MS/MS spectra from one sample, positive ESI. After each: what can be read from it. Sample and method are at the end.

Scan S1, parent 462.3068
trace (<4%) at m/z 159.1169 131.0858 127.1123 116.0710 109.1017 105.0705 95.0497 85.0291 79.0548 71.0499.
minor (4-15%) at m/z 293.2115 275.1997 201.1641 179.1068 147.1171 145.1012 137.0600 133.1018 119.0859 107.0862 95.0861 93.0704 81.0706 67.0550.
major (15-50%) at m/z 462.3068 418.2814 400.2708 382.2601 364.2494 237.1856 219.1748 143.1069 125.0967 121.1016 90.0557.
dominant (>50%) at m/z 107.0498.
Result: Ion formula probably C23H44NO8+. The call may need more than this one scan. Confidence 0.55. Retention time: 12.9 min.
Peak assignments: 462.3068 = precursor | 418.2814 = C21H40NO7+ (loss of C2H4O) | 400.2708 = C21H38NO6+ (loss of C2H6O2) | 382.2601 = C21H36NO5+ (loss of C2H8O3) | 364.2494 = C21H34NO4+ (loss of C2H10O4) | 237.1856 = C15H25O2+ | 219.1748 = C15H23O+ | 201.1641 = C15H21+ | 179.1068 = C11H15O2+ | 147.1171 = C11H15+ | 145.1012 = C11H13+ | 143.1069 = C8H15O2+ | 137.0600 = C8H9O2+ | 133.1018 = C10H13+ | 125.0967 = C8H13O+ | 121.1016 = C9H13+ | 119.0859 = C9H11+ | 107.0862 = C8H11+ | 107.0498 = C7H7O+ | 95.0861 = C7H11+ | 93.0704 = C7H9+ | 81.0706 = C6H9+ | 67.0550 = C5H7+

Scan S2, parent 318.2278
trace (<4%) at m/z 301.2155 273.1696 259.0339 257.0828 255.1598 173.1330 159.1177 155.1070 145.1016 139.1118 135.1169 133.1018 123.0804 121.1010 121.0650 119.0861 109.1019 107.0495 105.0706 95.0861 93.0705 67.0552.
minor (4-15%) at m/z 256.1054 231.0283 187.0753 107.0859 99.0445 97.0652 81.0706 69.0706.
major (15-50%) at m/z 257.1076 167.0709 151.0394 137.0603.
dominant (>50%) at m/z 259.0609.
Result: Small ions: 107.0859 C8H11+, 99.0445 C5H7O2+, 97.0652 C6H9O+, 81.0706 C6H9+, 69.0706 C5H9+. No formula scored well. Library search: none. Retention time: 12.9 min.

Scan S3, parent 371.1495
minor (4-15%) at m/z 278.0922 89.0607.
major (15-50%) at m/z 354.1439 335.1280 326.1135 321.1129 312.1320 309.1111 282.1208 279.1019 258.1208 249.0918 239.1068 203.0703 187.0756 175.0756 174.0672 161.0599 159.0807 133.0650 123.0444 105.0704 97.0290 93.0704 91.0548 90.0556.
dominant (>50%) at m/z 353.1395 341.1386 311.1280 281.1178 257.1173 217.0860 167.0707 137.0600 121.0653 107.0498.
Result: Likely formula C21H22O6 ([M+H]+, ion C21H23O6+). Confidence 0.86. Retention time: 12.9 min.
Peak assignments: 353.1395 = C21H21O5+ (loss of H2O) | 321.1129 = C20H17O4+ (loss of CH6O2) | 281.1178 = C18H17O3+ (loss of C3H6O3) | 249.0918 = C17H13O2+ | 217.0860 = C13H13O3+ | 203.0703 = C12H11O3+ | 187.0756 = C12H11O2+ | 175.0756 = C11H11O2+ | 167.0707 = C9H11O3+ | 161.0599 = C10H9O2+ | 159.0807 = C11H11O+ | 137.0600 = C8H9O2+ | 133.0650 = C9H9O+ | 123.0444 = C7H7O2+ | 121.0653 = C8H9O+ | 107.0498 = C7H7O+ | 105.0704 = C8H9+ | 97.0290 = C5H5O2+ | 93.0704 = C7H9+ | 91.0548 = C7H7+

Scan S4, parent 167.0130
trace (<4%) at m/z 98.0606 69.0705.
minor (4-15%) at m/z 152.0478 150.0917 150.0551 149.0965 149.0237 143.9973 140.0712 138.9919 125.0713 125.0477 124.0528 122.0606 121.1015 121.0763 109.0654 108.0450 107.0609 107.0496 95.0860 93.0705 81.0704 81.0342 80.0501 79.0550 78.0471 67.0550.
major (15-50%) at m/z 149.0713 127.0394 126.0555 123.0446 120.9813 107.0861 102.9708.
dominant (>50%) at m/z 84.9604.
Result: No formula scored well. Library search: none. Retention time: 12.8 min.

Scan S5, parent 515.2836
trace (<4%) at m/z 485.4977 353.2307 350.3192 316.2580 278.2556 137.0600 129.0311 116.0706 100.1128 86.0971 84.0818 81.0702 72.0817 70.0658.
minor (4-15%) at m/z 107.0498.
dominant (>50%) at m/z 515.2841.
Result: Neutral losses: C6H10O5 to 353.2307. Small ions: 107.0498 C7H7O+, 100.1128 C6H14N+, 86.0971 C5H12N+, 81.0702 C6H9+, 70.0658 C4H8N+. No formula scored well. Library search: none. Retention time: 12.8 min.

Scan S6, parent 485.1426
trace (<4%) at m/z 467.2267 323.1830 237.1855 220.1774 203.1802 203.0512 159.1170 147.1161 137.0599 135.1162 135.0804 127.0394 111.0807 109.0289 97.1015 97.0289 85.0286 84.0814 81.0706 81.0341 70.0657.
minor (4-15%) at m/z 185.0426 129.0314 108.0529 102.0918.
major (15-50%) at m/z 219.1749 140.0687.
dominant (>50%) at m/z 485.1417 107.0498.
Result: Small ions: 107.0498 C7H7O+, 102.0918 C5H12NO+. No formula scored well. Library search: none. Retention time: 12.9 min.

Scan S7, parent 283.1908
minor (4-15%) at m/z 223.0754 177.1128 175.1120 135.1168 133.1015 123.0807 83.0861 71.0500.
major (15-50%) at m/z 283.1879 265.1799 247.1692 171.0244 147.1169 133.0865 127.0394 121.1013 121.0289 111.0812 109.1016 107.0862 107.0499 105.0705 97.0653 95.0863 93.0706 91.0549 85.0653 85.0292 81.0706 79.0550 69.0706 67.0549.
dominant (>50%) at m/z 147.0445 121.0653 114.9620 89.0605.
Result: Likely formula C16H26O4 ([M+H]+, ion C16H27O4+). Confidence 0.86. Retention time: 12.9 min.
Peak assignments: 147.1169 = C11H15+ | 147.0445 = C9H7O2+ | 135.1168 = C10H15+ | 133.1015 = C10H13+ | 127.0394 = C6H7O3+ | 123.0807 = C8H11O+ | 121.1013 = C9H13+ | 121.0653 = C8H9O+ | 121.0289 = C7H5O2+ | 111.0812 = C7H11O+ | 109.1016 = C8H13+ | 107.0862 = C8H11+ | 107.0499 = C7H7O+ | 105.0705 = C8H9+ | 97.0653 = C6H9O+ | 95.0863 = C7H11+ | 93.0706 = C7H9+ | 91.0549 = C7H7+ | 85.0653 = C5H9O+ | 85.0292 = C4H5O2+ | 83.0861 = C6H11+ | 81.0706 = C6H9+ | 79.0550 = C6H7+ | 71.0500 = C4H7O+ | 69.0706 = C5H9+ | 67.0549 = C5H7+

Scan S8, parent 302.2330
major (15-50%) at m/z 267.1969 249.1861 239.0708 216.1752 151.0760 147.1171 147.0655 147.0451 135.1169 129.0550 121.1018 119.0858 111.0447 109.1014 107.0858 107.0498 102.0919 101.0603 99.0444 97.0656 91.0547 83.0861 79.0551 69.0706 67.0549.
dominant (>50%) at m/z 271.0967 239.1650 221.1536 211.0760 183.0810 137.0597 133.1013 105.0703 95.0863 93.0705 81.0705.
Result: Ion formula probably C16H32NO4+. Confidence 0.83. Retention time: 12.9 min.
Peak assignments: 267.1969 = C16H27O3+ (loss of H2O + NH3) | 249.1861 = C16H25O2+ (loss of 2 H2O + NH3) | 239.1650 = C14H23O3+ (loss of C2H9NO) | 216.1752 = C15H22N+ (loss of CH10O4) | 151.0760 = C9H11O2+ | 147.1171 = C11H15+ | 147.0655 = C6H11O4+ | 137.0597 = C8H9O2+ | 135.1169 = C10H15+ | 133.1013 = C10H13+ | 129.0550 = C6H9O3+ | 121.1018 = C9H13+ | 119.0858 = C9H11+ | 111.0447 = C6H7O2+ | 109.1014 = C8H13+ | 107.0858 = C8H11+ | 107.0498 = C7H7O+ | 105.0703 = C8H9+ | 102.0919 = C5H12NO+ | 101.0603 = C5H9O2+ | 99.0444 = C5H7O2+ | 97.0656 = C6H9O+ | 95.0863 = C7H11+ | 93.0705 = C7H9+ | 91.0547 = C7H7+ | 83.0861 = C6H11+ | 81.0705 = C6H9+ | 79.0551 = C6H7+ | 69.0706 = C5H9+ | 67.0549 = C5H7+

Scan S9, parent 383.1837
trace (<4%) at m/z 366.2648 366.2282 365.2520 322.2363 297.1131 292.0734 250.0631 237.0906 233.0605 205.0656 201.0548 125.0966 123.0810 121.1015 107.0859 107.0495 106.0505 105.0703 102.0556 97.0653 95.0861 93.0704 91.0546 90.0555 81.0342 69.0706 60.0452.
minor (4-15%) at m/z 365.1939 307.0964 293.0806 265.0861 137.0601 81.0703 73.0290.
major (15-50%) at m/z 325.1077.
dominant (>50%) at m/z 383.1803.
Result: Small ions: 125.0966 C8H13O+, 123.0810 C8H11O+, 121.1015 C9H13+, 107.0859 C8H11+, 107.0495 C7H7O+, 106.0505 C3H8NO3+, 105.0703 C8H9+, 102.0556 C4H8NO2+, 97.0653 C6H9O+, 95.0861 C7H11+, 93.0704 C7H9+, 91.0546 C7H7+, 90.0555 C3H8NO2+, 81.0703 C6H9+, 81.0342 C5H5O+, 73.0290 C3H5O2+, 69.0706 C5H9+. No formula scored well. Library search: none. Retention time: 12.9 min.

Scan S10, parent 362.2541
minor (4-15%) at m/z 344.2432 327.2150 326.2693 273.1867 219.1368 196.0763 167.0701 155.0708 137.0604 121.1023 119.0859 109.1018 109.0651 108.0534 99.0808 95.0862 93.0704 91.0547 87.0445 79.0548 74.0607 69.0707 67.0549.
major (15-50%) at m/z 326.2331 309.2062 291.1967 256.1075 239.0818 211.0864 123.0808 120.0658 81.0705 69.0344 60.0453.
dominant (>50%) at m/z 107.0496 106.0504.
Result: Ion formula probably C18H36NO6+. Confidence 0.84. Retention time: 12.9 min.
Peak assignments: 291.1967 = C18H27O3+ (loss of H9NO3) | 273.1867 = C18H25O2+ (loss of H11NO4) | 167.0701 = C9H11O3+ | 155.0708 = C8H11O3+ | 137.0604 = C8H9O2+ | 123.0808 = C8H11O+ | 121.1023 = C9H13+ | 120.0658 = C4H10NO3+ | 119.0859 = C9H11+ | 109.1018 = C8H13+ | 109.0651 = C7H9O+ | 107.0496 = C7H7O+ | 106.0504 = C3H8NO3+ | 99.0808 = C6H11O+ | 95.0862 = C7H11+ | 93.0704 = C7H9+ | 91.0547 = C7H7+ | 87.0445 = C4H7O2+ | 81.0705 = C6H9+ | 79.0548 = C6H7+ | 74.0607 = C3H8NO+ | 69.0707 = C5H9+ | 69.0344 = C4H5O+ | 67.0549 = C5H7+ | 60.0453 = C2H6NO+

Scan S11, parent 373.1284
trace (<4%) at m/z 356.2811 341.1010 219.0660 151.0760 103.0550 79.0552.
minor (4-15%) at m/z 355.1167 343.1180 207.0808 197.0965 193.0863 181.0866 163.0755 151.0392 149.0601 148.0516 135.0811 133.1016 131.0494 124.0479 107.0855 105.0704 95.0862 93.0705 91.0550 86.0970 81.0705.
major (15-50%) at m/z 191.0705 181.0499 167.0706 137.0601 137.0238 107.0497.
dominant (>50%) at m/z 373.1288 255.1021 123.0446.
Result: Ion formula probably C20H21O7+. Confidence 0.77. Retention time: 12.8 min.
Peak assignments: 373.1288 = precursor | 255.1021 = C16H15O3+ | 207.0808 = C15H11O+ | 197.0965 = C14H13O+ | 193.0863 = C11H13O3+ | 191.0705 = C11H11O3+ | 181.0866 = C10H13O3+ | 181.0499 = C9H9O4+ | 167.0706 = C9H11O3+ | 163.0755 = C10H11O2+ | 151.0392 = C8H7O3+ | 149.0601 = C9H9O2+ | 137.0601 = C8H9O2+ | 137.0238 = C7H5O3+ | 135.0811 = C9H11O+ | 133.1016 = C10H13+ | 131.0494 = C9H7O+ | 123.0446 = C7H7O2+ | 107.0855 = C8H11+ | 107.0497 = C7H7O+ | 105.0704 = C8H9+ | 95.0862 = C7H11+ | 93.0705 = C7H9+ | 91.0550 = C7H7+ | 81.0705 = C6H9+

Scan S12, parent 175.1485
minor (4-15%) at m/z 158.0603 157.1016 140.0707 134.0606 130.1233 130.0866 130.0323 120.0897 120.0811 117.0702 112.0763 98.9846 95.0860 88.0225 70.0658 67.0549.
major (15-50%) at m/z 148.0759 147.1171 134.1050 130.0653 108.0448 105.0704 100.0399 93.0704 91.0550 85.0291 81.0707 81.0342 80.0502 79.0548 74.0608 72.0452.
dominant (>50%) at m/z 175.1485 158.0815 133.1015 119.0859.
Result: Neutral losses: C2H4 to 147.1171, C3H6 to 133.1015, C4H8 to 119.0859. Small ions: 147.1171 C11H15+, 133.1015 C10H13+, 119.0859 C9H11+, 117.0702 C9H9+, 105.0704 C8H9+, 95.0860 C7H11+, 93.0704 C7H9+, 91.0550 C7H7+, 81.0707 C6H9+, 79.0548 C6H7+, 67.0549 C5H7+. Often a marker: 91.0550 (benzyl or tropylium); isomers are possible. No formula scored well. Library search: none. Retention time: 12.9 min.

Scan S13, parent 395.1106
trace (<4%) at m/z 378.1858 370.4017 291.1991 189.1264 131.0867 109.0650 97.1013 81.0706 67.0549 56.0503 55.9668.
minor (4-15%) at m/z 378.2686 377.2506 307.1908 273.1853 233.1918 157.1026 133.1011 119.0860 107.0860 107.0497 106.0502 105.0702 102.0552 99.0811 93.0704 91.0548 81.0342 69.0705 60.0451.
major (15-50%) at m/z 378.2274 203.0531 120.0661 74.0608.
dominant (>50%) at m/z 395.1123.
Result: Ion formula probably C20H20NaO7+. A better scan would help confirm this. Retention time: 12.9 min.

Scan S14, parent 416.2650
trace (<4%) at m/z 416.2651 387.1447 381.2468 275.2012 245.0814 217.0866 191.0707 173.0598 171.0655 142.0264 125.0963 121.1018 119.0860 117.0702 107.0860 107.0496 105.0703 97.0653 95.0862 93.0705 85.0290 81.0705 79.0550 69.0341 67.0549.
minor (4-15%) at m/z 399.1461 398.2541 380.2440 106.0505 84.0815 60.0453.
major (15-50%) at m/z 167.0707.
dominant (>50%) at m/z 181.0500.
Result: Likely formula C21H37NO7 ([M+H]+, ion C21H38NO7+). Confidence 0.84. Retention time: 12.9 min.
Peak assignments: 416.2651 = precursor | 380.2440 = C21H34NO5+ (loss of 2 H2O) | 181.0500 = C9H9O4+ | 167.0707 = C9H11O3+ | 106.0505 = C3H8NO3+ | 84.0815 = C5H10N+ | 60.0453 = C2H6NO+

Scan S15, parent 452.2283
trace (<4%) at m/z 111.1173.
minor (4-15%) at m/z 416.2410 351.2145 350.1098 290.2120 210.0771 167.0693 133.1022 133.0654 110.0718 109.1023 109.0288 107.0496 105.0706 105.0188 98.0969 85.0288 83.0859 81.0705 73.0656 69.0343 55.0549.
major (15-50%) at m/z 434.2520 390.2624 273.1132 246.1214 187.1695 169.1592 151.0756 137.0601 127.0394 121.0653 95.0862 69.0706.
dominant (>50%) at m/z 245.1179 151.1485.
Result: Likely formula C23H30O8 ([M+NH4]+, ion C23H34NO8+). Confidence 0.82. Retention time: 12.9 min.
Peak assignments: 290.2120 = C18H28NO2+ | 273.1132 = C16H17O4+ | 245.1179 = C15H17O3+ | 210.0771 = C10H12NO4+ | 187.1695 = C11H23O2+ | 169.1592 = C11H21O+ | 151.1485 = C11H19+ | 151.0756 = C9H11O2+ | 137.0601 = C8H9O2+ | 133.1022 = C10H13+ | 133.0654 = C9H9O+ | 127.0394 = C6H7O3+ | 121.0653 = C8H9O+ | 109.1023 = C8H13+ | 109.0288 = C6H5O2+ | 107.0496 = C7H7O+ | 105.0706 = C8H9+ | 105.0188 = C3H5O4+ | 95.0862 = C7H11+ | 85.0288 = C4H5O2+ | 83.0859 = C6H11+ | 81.0705 = C6H9+ | 73.0656 = C4H9O+ | 69.0706 = C5H9+ | 69.0343 = C4H5O+ | 55.0549 = C4H7+

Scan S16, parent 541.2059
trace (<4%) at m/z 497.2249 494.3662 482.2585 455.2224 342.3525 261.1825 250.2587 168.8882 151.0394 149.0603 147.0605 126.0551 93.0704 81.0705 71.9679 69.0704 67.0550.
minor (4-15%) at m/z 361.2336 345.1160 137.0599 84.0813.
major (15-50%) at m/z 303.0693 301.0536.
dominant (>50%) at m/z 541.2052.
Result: Small ions: 151.0394 C8H7O3+, 126.0551 C6H8NO2+, 93.0704 C7H9+, 84.0813 C5H10N+, 81.0705 C6H9+, 69.0704 C5H9+, 67.0550 C5H7+. Often a marker: 84.0813 (lysine or pipecolate immonium); isomers are possible. No formula scored well. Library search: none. Retention time: 12.9 min.

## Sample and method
Species: Cyrtopodium glutiniferum
MS platform: Q Exactive Plus
Preparation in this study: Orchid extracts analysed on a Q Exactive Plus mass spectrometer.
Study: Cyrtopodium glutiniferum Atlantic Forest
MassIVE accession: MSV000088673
